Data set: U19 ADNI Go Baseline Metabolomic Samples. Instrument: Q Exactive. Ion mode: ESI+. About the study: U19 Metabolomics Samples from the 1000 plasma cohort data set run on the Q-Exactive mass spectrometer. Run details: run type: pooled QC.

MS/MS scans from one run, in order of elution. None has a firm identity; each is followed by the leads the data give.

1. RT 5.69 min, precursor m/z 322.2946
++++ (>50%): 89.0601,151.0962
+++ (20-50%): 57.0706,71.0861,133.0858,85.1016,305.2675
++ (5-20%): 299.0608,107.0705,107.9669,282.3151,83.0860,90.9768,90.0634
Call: [M+NH4]+ of C17H36O4; probably 2-[2-(2-undecoxyethoxy)ethoxy]ethanol, CCCCCCCCCCCOCCOCCOCCO or a near isomer. Likely class: Organooxygen compounds. Confidence 0.70.
Structure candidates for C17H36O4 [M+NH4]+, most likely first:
2-[2-(2-undecoxyethoxy)ethoxy]ethanol, CCCCCCCCCCCOCCOCCOCCO, p=70%
other, p=30%
Peak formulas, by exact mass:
305.2675: C17H37O4+ (NH3 lost)
151.0962: C6H15O4+
107.0705: C4H11O3+
85.1016: C6H13+
83.0860: C6H11+
71.0861: C5H11+
57.0706: C4H9+

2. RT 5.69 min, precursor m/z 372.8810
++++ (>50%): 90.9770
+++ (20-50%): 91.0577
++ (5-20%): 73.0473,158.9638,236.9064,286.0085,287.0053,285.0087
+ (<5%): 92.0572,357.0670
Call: Reads as inorganic or metal-containing ion. This scan alone may not settle the call. Confidence 0.78.

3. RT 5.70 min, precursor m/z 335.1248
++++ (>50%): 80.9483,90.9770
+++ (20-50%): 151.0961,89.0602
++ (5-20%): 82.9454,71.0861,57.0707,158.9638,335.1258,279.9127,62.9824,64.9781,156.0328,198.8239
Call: Composition C19H20NaO4+; not identified further. This ion alone may not settle the call. Much of the strong signal is not assigned to this ion.
